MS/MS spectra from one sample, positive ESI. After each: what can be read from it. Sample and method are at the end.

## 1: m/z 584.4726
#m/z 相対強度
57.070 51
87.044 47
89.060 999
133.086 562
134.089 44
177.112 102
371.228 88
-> [M+NH4]+ of C30H62O9; a weak lead is CCCCCCCCCCCCCCOCCOCCOCCOCCOCCOCCOCCOCCO or something close to it. Estimated probability 0.59. tR 6.6 min.
Chance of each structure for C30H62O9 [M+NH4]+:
- 0.59 CCCCCCCCCCCCCCOCCOCCOCCOCCOCCOCCOCCOCCO
- 0.41 not listed
Peak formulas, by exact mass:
- 57.070 = C4H9+
- 87.044 = C4H7O2+
- 89.060 = C4H9O2+
- 133.086 = C6H13O3+
- 177.112 = C8H17O4+
- 371.228 = C16H35O9+

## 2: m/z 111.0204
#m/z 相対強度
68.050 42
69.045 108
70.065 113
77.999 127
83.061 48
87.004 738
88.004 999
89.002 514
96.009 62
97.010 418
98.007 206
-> No confident match or formula. tR 6.5 min.

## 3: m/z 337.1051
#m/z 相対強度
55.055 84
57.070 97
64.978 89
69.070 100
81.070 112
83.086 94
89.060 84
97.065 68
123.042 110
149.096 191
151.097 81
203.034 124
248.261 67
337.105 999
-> Tentative composition C18H18NaO5+. A better scan would help confirm this. Estimated probability 0.67. tR 6.3 min.
Peak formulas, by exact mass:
- 55.055 = C4H7+
- 57.070 = C4H9+
- 69.070 = C5H9+
- 81.070 = C6H9+
- 83.086 = C6H11+
- 97.065 = C6H9O+
- 123.042 = C5H8NaO2+
- 149.096 = C10H13O+
- 203.034 = C11H7O4+
- 337.105 = C18H18NaO5+ (precursor)

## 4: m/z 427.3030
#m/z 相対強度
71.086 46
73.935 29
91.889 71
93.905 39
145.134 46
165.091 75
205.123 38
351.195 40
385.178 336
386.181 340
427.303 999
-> By mass alone: 165.091 C10H13O2+, 145.134 C7H17N2O+, 71.086 C5H11+. tR 6.3 min.

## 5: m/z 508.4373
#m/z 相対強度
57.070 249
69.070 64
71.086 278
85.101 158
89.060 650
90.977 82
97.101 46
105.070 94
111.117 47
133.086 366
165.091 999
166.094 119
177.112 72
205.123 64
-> By mass alone: 133.086 C6H13O3+, 105.070 C8H9+, 89.060 C4H9O2+, 85.101 C6H13+, 71.086 C5H11+, 69.070 C5H9+, 57.070 C4H9+. Commonly read as 133.086 (polyethylene glycol unit), 89.060 (polyethylene glycol unit), though other structures fit. tR 6.1 min.

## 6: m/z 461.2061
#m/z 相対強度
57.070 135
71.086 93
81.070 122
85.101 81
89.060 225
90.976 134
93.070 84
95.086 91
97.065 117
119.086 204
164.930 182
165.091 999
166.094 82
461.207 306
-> C20H39KO7P+; most likely C20H39O7P as [M+K]+. No structure assigned. This ion alone may not settle the call. Estimated probability 0.77. tR 6.2 min.
Peak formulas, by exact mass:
- 57.070 = C4H9+
- 71.086 = C5H11+
- 81.070 = C6H9+
- 85.101 = C6H13+
- 89.060 = C4H9O2+
- 93.070 = C7H9+
- 95.086 = C7H11+
- 97.065 = C6H9O+
- 119.086 = C9H11+
- 165.091 = C10H13O2+
- 461.207 = C20H39KO7P+ (precursor)

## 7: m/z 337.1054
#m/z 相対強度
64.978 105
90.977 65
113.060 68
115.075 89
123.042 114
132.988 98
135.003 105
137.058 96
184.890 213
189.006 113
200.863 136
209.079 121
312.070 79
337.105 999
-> By mass alone: 115.075 C6H11O2+, 113.060 C6H9O2+. tR 6.8 min.

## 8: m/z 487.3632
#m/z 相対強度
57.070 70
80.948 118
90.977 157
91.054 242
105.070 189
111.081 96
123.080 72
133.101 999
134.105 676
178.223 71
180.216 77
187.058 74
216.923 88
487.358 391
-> By mass alone: 133.101 C10H13+, 123.080 C8H11O+, 111.081 C7H11O+, 105.070 C8H9+, 91.054 C7H7+, 57.070 C4H9+. Commonly read as 91.054 (benzyl or tropylium), though other structures fit. tR 6.3 min.

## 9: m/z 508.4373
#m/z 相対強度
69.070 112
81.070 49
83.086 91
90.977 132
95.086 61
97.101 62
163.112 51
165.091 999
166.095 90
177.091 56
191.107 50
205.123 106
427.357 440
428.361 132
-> Tentative composition C31H58NO4+. A better scan would help confirm this. Estimated probability 0.81. tR 6.8 min.
Peak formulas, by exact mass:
- 69.070 = C5H9+
- 81.070 = C6H9+
- 83.086 = C6H11+
- 95.086 = C7H11+
- 97.101 = C7H13+
- 163.112 = C11H15O+
- 165.091 = C10H13O2+
- 177.091 = C11H13O2+
- 191.107 = C12H15O2+
- 205.123 = C13H17O2+
- 427.357 = C29H47O2+ loss of C2H11NO2

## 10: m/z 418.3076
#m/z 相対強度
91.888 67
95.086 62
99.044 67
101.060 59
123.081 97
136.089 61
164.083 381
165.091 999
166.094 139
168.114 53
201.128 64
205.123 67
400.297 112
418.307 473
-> Losses from the precursor: H2O to 400.297. Tentative formulas, best first: C22H45NO4P+ (71% of fragment height); C24H40N3O3+ (75% of fragment height). Top candidate: [M+H]+ of C22H44NO4P. Assuming C22H45NO4P+: assigned ions: 400.297 C22H43NO3P+, 201.128 C14H17O+, 123.081 C8H11O+, 95.086 C7H11+. tR 6.5 min.

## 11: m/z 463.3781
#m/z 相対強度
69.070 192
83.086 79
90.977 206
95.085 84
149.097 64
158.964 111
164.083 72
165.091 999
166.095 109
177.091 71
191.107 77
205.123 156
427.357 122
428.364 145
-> [M+H]+ of C29H50O4; a weak lead is Cc1c(C)c2c(c(C)c1O)CCC(C)(CCCC(C)CCCC(C)(O)CCCC(C)(C)O)O2 or something close to it. Estimated probability 0.52. tR 6.8 min.
Chance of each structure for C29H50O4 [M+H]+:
- 0.39 Cc1c(C)c2c(c(C)c1O)CCC(C)(CCCC(C)CCCC(C)(O)CCCC(C)(C)O)O2
- 0.06 Cc1c(C)c2c(c(C)c1O)CCC(C)(CCCC(C)CC(O)CC(C)CCCC(C)(C)O)O2
- 0.55 not listed
Peak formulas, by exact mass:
- 69.070 = C5H9+
- 83.086 = C6H11+
- 95.085 = C7H11+
- 149.097 = C10H13O+
- 165.091 = C10H13O2+
- 177.091 = C11H13O2+
- 191.107 = C12H15O2+
- 205.123 = C13H17O2+
- 427.357 = C29H47O2+ loss of 2 H2O
- 428.364 = C29H48O2+•

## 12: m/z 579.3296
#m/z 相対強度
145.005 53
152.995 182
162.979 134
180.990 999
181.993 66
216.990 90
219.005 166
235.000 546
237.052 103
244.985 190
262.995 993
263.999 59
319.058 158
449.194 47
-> C28H52O10P+; most likely C28H51O10P as [M+H]+. No structure assigned. Estimated probability 0.86. tR 6.7 min.
Chance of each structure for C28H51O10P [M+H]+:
- 0.18 CCCCOC(=O)CC(C(=O)OCCCC)P(=O)(OCCCC)C(CC(=O)OCCCC)C(=O)OCCCC (in silico)
- 0.82 not listed
Peak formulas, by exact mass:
- 145.005 = C5H6O3P+
- 152.995 = C3H6O5P+
- 162.979 = C4H4O5P+
- 180.990 = C4H6O6P+
- 216.990 = C7H6O6P+
- 219.005 = C7H8O6P+
- 235.000 = C7H8O7P+
- 237.052 = C8H14O6P+
- 244.985 = C8H6O7P+
- 262.995 = C8H8O8P+
- 449.194 = C20H34O9P+

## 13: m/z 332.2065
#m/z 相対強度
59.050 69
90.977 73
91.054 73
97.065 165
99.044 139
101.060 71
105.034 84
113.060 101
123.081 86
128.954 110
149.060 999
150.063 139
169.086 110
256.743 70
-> Tentative composition C16H30NO6+. A better scan would help confirm this. Estimated probability 0.71. tR 7.0 min.
Peak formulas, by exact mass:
- 59.050 = C3H7O+
- 91.054 = C7H7+
- 97.065 = C6H9O+
- 99.044 = C5H7O2+
- 101.060 = C5H9O2+
- 105.034 = C7H5O+
- 113.060 = C6H9O2+
- 123.081 = C8H11O+
- 149.060 = C9H9O2+
- 169.086 = C9H13O3+

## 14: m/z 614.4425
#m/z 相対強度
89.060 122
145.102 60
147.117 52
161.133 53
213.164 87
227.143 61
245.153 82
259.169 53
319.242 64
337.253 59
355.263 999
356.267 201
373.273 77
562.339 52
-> C37H60NO6+; most likely C37H56O6 as [M+NH4]+. No structure assigned. Estimated probability 0.87. tR 6.7 min.
Chance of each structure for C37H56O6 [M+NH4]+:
- 0.15 CC(C)Cc1ccc(C(C)C(=O)OC2CCC3(C)C(C2)CC(O)C2C3CC(O)C3(C)C(C(C)CCC(=O)O)CCC23)cc1 (in silico)
- 0.85 not listed
Peak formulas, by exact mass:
- 145.102 = C11H13+
- 147.117 = C11H15+
- 161.133 = C12H17+
- 213.164 = C16H21+
- 227.143 = C16H19O+
- 245.153 = C16H21O2+
- 259.169 = C17H23O2+
- 319.242 = C24H31+
- 337.253 = C24H33O+
- 355.263 = C24H35O2+
- 373.273 = C24H37O3+

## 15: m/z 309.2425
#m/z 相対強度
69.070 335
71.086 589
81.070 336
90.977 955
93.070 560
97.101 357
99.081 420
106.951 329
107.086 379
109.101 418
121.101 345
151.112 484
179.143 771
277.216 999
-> Tentatively the lipid FA 18:3;O methyl ester (C19H32O3, [M+H]+). Estimated probability 0.61. tR 6.4 min.
Peak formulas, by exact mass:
- 69.070 = C5H9+
- 71.086 = C5H11+
- 81.070 = C6H9+
- 93.070 = C7H9+
- 97.101 = C7H13+
- 99.081 = C6H11O+
- 107.086 = C8H11+
- 109.101 = C8H13+
- 121.101 = C9H13+
- 151.112 = C10H15O+
- 179.143 = C12H19O+
- 277.216 = C18H29O2+ loss of CH4O

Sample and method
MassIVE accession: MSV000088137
